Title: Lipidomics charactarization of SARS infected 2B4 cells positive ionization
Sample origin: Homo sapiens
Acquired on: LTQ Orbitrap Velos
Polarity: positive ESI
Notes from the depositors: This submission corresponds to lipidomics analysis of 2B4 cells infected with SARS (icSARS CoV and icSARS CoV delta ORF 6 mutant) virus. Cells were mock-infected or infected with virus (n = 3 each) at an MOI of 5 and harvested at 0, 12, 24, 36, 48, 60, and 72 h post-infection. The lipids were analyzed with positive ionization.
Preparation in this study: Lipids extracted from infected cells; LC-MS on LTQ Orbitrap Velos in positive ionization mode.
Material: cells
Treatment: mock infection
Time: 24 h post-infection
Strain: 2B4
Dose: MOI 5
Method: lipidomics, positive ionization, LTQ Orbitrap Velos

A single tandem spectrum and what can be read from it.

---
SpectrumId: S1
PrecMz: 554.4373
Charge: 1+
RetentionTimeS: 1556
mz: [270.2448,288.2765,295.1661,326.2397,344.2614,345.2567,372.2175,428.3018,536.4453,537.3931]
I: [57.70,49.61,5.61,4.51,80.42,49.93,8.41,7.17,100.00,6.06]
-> Tentative composition C32H60NO6+. A better scan would help confirm this.
